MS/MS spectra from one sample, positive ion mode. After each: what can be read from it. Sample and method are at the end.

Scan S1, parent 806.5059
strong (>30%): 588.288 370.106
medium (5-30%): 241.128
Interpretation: Best ion formula, uncertain: C48H69N3NaO6+. This scan alone may not settle the call. It comes off at 14.5 min.

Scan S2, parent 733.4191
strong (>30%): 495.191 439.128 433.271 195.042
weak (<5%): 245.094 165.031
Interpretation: Formula candidates: C37H67O10P2+, score 0.17. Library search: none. It comes off at 14.5 min.

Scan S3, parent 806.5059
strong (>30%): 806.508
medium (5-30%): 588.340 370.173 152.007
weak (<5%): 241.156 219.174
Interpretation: [M+Na]+ of C48H69N3O6; a weak lead is CC(C)Cc1cc(Cn2c(=O)n(Cc3cc(CC(C)C)c(O)c(C(C)(C)C)c3)c(=O)n(Cc3cc(CC(C)C)c(O)c(C(C)(C)C)c3)c2=O)cc(C(C)(C)C)c1O or something close to it. It comes off at 14.6 min.
Fragment ions: 806.508: C48H69N3NaO6+ precursor | 588.340: C33H47N3NaO5+ | 370.173: C18H25N3NaO4+ | 241.156: C15H22NaO+ | 219.174: C15H23O+ | 152.007: C3H3N3NaO3+
Structure candidates for C48H69N3O6 [M+Na]+, most likely first: Irganox 3114, CC(C)(C)c1cc(Cn2c(=O)n(Cc3cc(C(C)(C)C)c(O)c(C(C)(C)C)c3)c(=O)n(Cc3cc(C(C)(C)C)c(O)c(C(C)(C)C)c3)c2=O)cc(C(C)(C)C)c1O: 0.30 | CC(C)Cc1cc(Cn2c(=O)n(Cc3cc(CC(C)C)c(O)c(C(C)(C)C)c3)c(=O)n(Cc3cc(CC(C)C)c(O)c(C(C)(C)C)c3)c2=O)cc(C(C)(C)C)c1O: 0.03 | something else: 0.67

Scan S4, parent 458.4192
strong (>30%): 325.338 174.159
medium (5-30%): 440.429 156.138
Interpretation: Small ions: 174.159 C8H20N3O+, 156.138 C9H18NO+. No confident formula. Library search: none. It comes off at 14.7 min.

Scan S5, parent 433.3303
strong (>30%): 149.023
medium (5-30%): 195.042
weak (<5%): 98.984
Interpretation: Best ion formula, uncertain: C27H45O4+. Likely class: Benzene and substituted derivatives. It comes off at 14.8 min.
Fragment ions: 149.023: C8H5O3+

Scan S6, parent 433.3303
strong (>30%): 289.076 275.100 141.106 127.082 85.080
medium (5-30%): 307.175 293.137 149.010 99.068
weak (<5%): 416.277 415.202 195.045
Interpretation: Ion formula C27H45O4+; adduct and structure open. This scan alone may not settle the call. Some main peaks are unassigned, so the spectrum may be mixed. It comes off at 14.8 min.

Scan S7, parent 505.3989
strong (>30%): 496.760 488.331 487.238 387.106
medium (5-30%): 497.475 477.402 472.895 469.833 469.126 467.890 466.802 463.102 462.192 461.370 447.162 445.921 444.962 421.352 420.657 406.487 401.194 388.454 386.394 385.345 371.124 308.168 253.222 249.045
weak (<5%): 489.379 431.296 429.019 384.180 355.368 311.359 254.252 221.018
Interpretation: Best ion formula, uncertain: C30H53N2O4+. This scan alone may not settle the call. Some main peaks are unassigned, so the spectrum may be mixed. It comes off at 14.8 min.

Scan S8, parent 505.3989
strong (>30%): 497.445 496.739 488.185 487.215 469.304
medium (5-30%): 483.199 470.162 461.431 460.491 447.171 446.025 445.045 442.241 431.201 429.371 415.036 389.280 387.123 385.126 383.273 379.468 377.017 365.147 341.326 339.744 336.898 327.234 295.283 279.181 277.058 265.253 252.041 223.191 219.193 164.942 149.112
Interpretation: Best ion formula, uncertain: C30H53N2O4+. This scan alone may not settle the call. Some main peaks are unassigned, so the spectrum may be mixed. It comes off at 15.0 min.

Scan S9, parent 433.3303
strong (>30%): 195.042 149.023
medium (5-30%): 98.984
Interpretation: Best ion formula, uncertain: C27H45O4+. Likely class: Benzene and substituted derivatives. It comes off at 15.0 min.
Fragment ions: 149.023: C8H5O3+

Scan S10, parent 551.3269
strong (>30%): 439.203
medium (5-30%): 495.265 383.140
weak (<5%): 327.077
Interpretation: Tentatively bis(2,4-ditert-butylphenyl) phenyl phosphate, CC(C)(C)c1ccc(OP(=O)(Oc2ccccc2)Oc2ccc(C(C)(C)C)cc2C(C)(C)C)c(C(C)(C)C)c1 (C34H47O4P, [M+H]+). Likely class: Organic phosphoric acids and derivatives. It comes off at 15.2 min.
Fragment ions: 495.265: C30H40O4P+ | 439.203: C26H32O4P+ | 383.140: C22H24O4P+
Structure candidates for C34H47O4P [M+H]+, most likely first: bis(2,4-ditert-butylphenyl) phenyl phosphate, CC(C)(C)c1ccc(OP(=O)(Oc2ccccc2)Oc2ccc(C(C)(C)C)cc2C(C)(C)C)c(C(C)(C)C)c1: 0.55 | something else: 0.45

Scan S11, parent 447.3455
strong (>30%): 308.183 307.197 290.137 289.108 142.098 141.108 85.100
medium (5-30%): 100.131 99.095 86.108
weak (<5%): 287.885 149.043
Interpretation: Best ion formula, uncertain: C28H47O4+. This scan alone may not settle the call. Some main peaks are unassigned, so the spectrum may be mixed. It comes off at 15.3 min.

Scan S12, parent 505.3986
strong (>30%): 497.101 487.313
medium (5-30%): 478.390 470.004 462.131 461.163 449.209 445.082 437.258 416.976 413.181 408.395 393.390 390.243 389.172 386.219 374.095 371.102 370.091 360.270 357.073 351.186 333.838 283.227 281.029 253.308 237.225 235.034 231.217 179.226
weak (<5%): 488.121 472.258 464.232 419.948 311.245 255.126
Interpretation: Best ion formula, uncertain: C30H53N2O4+. This scan alone may not settle the call. Some main peaks are unassigned, so the spectrum may be mixed. It comes off at 15.3 min.

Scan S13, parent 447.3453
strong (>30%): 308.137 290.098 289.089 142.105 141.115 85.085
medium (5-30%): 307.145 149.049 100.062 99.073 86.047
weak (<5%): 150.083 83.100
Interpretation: Ion formula C28H47O4+; adduct and structure open. This scan alone may not settle the call. Some main peaks are unassigned, so the spectrum may be mixed. It comes off at 15.4 min.

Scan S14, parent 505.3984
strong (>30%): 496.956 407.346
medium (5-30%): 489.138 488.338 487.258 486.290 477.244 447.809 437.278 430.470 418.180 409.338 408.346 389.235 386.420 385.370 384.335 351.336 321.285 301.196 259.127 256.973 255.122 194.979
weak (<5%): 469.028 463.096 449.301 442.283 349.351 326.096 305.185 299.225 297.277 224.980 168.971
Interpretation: Best ion formula, uncertain: C30H53N2O4+. This scan alone may not settle the call. Some main peaks are unassigned, so the spectrum may be mixed. It comes off at 15.4 min.

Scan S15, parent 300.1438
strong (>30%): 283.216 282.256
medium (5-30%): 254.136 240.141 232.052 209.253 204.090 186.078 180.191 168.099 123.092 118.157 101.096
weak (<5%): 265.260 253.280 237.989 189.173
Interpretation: Small ions: 123.092 C7H11N2+, 101.096 C6H13O+. No confident formula. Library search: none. It comes off at 15.6 min.

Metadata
MS platform: LTQ Velos ETD
Method: LC-MS/MS lipidomics, positive mode
Run type: pooled QC
Project: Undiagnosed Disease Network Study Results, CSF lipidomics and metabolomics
